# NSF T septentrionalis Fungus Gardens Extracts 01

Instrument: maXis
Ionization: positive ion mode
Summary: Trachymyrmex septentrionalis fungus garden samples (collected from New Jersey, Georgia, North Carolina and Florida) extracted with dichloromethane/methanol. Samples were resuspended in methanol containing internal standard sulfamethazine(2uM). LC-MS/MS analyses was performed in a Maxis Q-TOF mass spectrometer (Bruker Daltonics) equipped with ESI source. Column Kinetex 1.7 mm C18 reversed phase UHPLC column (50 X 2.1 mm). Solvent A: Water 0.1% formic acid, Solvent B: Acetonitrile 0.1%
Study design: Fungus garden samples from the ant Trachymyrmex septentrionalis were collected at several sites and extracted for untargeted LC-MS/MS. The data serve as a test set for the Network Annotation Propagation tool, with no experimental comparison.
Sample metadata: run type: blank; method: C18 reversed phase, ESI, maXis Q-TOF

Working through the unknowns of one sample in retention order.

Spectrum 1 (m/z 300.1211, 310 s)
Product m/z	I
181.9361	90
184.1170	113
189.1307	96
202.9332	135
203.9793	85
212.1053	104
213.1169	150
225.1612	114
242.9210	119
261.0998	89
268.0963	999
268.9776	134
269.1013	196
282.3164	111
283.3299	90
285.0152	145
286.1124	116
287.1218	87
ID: Tentative composition C17H18NO4+. A better scan would help confirm this.

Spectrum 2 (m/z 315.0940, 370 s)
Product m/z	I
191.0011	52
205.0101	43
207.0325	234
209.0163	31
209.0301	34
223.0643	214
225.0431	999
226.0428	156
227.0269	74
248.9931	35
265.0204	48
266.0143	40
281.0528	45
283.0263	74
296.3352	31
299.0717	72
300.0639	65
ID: Reads as siloxane background ion.

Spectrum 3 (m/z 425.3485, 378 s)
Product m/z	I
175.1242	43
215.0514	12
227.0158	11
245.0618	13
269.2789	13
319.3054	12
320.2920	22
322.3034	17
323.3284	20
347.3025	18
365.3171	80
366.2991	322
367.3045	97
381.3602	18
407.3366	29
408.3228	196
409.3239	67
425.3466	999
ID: Likely the lipid FA 17:1 amide of arginine (C23H44N4O3, [M+H]+).
Fragment ions: m/z 425.3466 C23H45N4O3+ precursor | m/z 408.3228 C23H42N3O3+ | m/z 407.3366 C23H43N4O2+ | m/z 381.3602 C22H45N4O+ | m/z 366.2991 C22H40NO3+ | m/z 365.3171 C22H41N2O2+ | m/z 347.3025 C17H39N4O3+ | m/z 320.2920 C16H38N3O3+

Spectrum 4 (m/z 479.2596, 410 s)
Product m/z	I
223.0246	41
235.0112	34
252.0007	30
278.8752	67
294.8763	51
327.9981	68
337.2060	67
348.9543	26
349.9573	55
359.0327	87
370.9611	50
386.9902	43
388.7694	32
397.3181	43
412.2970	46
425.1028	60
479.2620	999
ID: Tentative composition C24H40NaO8+. Another ion of the same compound would help confirm this.

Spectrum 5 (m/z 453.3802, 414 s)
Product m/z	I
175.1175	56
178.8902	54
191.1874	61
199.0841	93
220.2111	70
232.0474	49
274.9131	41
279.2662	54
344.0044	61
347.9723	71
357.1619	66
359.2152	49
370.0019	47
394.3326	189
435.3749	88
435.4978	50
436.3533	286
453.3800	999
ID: Tentative composition C25H49N4O3+. A better scan would help confirm this.

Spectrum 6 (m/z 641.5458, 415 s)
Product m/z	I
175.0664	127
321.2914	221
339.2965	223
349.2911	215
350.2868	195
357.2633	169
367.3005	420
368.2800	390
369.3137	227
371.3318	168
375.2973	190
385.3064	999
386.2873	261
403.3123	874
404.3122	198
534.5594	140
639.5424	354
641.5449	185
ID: Ion formula C37H73N2O6+; adduct and structure open. A better scan would help confirm this.

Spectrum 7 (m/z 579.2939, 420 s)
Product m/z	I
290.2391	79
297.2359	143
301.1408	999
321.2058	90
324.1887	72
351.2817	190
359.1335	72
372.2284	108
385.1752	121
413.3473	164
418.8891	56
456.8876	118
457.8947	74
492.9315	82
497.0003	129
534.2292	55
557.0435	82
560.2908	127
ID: Tentative composition C32H44NaO8+. A better scan would help confirm this.
Fragment ions: m/z 385.1752 C24H26NaO3+ | m/z 321.2058 C19H29O4+ | m/z 301.1408 C16H22NaO4+

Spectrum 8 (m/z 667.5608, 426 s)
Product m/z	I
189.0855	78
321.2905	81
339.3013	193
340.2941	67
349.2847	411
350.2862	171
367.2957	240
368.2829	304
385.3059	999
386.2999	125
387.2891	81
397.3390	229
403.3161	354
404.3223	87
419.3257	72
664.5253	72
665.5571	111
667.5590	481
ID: Ion C39H75N2O6+, likely [M+H]+ of C39H74N2O6; structure open.
Fragment ions: m/z 403.3161 C21H43N2O5+ | m/z 385.3059 C21H41N2O4+ | m/z 367.2957 C21H39N2O3+ | m/z 349.2847 C21H37N2O2+ | m/z 339.3013 C20H39N2O2+ | m/z 321.2905 C20H37N2O+

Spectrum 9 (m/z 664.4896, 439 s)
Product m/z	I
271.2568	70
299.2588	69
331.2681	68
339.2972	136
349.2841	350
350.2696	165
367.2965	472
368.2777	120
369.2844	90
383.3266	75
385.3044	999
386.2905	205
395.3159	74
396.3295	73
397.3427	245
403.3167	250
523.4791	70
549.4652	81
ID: Tentative composition C35H71NO8P+. A better scan would help confirm this.

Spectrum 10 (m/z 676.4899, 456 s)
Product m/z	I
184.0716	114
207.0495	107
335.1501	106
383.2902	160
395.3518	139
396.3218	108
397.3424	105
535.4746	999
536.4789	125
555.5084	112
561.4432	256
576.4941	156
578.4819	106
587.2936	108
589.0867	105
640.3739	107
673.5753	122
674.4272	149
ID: Tentative composition C36H71NO8P+.

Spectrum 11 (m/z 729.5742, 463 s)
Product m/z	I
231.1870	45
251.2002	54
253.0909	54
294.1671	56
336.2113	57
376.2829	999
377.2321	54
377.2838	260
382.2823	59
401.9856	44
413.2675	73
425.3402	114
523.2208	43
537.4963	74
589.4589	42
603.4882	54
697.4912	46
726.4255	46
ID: Tentative composition C42H78N2NaO6+. Another ion of the same compound would help confirm this.
Fragment ions: m/z 589.4589 C35H61N2O5+ | m/z 425.3402 C27H46NaO2+ | m/z 413.2675 C24H38NaO4+ | m/z 377.2321 C22H33O5+ | m/z 294.1671 C14H25NNaO4+ | m/z 251.2002 C16H27O2+

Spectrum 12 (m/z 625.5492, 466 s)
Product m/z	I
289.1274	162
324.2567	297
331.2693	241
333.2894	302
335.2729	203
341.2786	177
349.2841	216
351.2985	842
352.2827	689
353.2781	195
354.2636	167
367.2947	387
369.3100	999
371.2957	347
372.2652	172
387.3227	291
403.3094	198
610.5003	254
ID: Tentative composition C37H73N2O5+.

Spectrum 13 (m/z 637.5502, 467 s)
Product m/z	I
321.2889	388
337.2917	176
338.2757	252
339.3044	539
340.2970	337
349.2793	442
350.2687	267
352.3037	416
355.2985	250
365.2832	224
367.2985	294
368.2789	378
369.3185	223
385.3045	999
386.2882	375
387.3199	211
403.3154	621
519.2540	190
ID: Formula candidates: C38H73N2O5+ 0.59. If C38H73N2O5+: peaks explained: 403.3154 C21H43N2O5+, 387.3199 C21H43N2O4+, 386.2882 C21H40NO5+, 385.3045 C21H41N2O4+, 368.2789 C21H38NO4+, 350.2687 C21H36NO3+, 339.3044 C25H39+, 321.2889 C20H37N2O+.

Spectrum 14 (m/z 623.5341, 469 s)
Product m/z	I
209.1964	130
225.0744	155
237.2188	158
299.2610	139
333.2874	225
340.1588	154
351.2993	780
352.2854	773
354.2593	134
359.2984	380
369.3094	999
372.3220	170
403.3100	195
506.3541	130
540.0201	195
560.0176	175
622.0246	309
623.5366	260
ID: Tentative composition C37H71N2O5+. Another ion of the same compound would help confirm this.
Fragment ions: m/z 623.5366 C37H71N2O5+ precursor | m/z 369.3094 C21H41N2O3+ | m/z 352.2854 C21H38NO3+ | m/z 351.2993 C21H39N2O2+ | m/z 299.2610 C21H33N+•

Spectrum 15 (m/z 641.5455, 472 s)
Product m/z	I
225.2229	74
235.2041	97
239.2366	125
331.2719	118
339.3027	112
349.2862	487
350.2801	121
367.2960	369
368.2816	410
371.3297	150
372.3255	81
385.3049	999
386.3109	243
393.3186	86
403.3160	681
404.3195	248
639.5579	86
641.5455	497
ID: Ion C37H73N2O6+, likely [M+H]+ of C37H72N2O6; structure open.
Fragment ions: m/z 641.5455 C37H73N2O6+ precursor | m/z 403.3160 C21H43N2O5+ | m/z 385.3049 C21H41N2O4+ | m/z 367.2960 C21H39N2O3+ | m/z 350.2801 C22H38O3+• | m/z 349.2862 C21H37N2O2+ | m/z 339.3027 C25H39+ | m/z 239.2366 C16H31O+

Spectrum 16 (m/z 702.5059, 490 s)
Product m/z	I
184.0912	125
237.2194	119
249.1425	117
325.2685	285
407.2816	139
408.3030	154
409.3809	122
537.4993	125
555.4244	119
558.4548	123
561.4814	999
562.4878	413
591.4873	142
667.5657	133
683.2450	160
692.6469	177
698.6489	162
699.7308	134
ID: Tentative composition C38H73NO8P+.

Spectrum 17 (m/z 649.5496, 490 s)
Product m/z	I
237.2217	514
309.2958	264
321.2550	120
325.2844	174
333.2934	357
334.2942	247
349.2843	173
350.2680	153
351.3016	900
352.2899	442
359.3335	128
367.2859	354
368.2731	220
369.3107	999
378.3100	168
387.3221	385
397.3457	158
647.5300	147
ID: Tentative composition C39H73N2O5+.
Chance of each structure for C39H72N2O5 [M+H]+: CCCCCC=CCC=CCCCCCCCC(=O)OC(CCCCCCCC)CCCCCCC(=O)NC(CCCN)C(=O)O (15%) | CCCCCCC=CCCCCCCCCC(O)C(=O)OC(CCCCCCCCCCCCC)CC(=O)NC1CCCNC1=O (3%) | other (82%)
Fragment ions: m/z 387.3221 C21H43N2O4+ | m/z 369.3107 C21H41N2O3+ | m/z 351.3016 C21H39N2O2+ | m/z 350.2680 C21H36NO3+ | m/z 349.2843 C21H37N2O2+ | m/z 334.2942 C18H40NO4+ | m/z 325.2844 C19H37N2O2+ | m/z 237.2217 C16H29O+

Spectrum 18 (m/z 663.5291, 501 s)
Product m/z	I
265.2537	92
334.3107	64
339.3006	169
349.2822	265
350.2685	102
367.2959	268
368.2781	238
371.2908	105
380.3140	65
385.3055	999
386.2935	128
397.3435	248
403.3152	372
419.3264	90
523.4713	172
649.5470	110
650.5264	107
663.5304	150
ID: Formula candidates: C39H71N2O6+ 0.19.

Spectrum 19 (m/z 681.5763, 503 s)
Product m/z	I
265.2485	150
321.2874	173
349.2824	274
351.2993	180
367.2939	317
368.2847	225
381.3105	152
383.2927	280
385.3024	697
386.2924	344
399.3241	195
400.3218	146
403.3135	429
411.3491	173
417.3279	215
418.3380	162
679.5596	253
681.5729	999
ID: Tentative composition C40H77N2O6+. A better scan would help confirm this.

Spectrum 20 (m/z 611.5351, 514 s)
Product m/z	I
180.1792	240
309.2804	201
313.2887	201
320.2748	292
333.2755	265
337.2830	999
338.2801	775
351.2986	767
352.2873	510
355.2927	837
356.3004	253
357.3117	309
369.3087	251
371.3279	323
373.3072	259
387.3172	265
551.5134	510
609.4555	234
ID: Tentative composition C36H71N2O5+.

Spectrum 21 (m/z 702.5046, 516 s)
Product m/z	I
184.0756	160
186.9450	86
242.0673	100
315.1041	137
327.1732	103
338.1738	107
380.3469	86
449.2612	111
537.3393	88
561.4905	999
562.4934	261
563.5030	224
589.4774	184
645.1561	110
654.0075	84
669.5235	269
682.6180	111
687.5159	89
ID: Tentative composition C38H73NO8P+.

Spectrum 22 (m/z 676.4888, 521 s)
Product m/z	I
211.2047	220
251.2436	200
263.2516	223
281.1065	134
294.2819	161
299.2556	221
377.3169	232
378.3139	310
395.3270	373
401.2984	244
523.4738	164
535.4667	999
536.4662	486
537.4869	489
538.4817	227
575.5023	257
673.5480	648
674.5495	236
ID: Tentative composition C36H71NO8P+.

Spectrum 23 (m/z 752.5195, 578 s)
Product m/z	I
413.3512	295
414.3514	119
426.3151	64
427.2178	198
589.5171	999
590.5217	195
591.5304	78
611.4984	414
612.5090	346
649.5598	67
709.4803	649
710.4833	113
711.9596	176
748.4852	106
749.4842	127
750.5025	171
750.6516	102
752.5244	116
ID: Ion C40H76NNaO8P+, likely [M+Na]+ of C40H76NO8P; structure open. Class: Glycerophospholipids.
Fragment ions: m/z 752.5244 C40H76NNaO8P+ precursor | m/z 709.4803 C38H71NaO8P+ | m/z 611.4984 C38H68NaO4+ | m/z 591.5304 C36H72NaO4+

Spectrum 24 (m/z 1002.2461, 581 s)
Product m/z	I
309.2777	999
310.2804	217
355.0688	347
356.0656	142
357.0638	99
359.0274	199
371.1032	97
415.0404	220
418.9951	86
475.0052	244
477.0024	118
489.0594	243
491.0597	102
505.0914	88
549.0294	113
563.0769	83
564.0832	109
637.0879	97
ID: Reads as siloxane background ion. A better scan would help confirm this.

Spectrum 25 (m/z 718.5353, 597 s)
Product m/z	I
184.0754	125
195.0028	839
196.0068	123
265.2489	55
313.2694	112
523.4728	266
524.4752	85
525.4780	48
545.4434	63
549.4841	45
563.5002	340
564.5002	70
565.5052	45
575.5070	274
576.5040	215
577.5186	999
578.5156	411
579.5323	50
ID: Tentative composition C39H77NO8P+. Class: Glycerophospholipids.
Fragment ions: m/z 579.5323 C37H71O4+ | m/z 578.5156 C36H68NO4+ | m/z 577.5186 C37H69O4+ | m/z 564.5002 C35H66NO4+ | m/z 563.5002 C36H67O4+ | m/z 523.4728 C33H63O4+ | m/z 184.0754 C12H10NO+
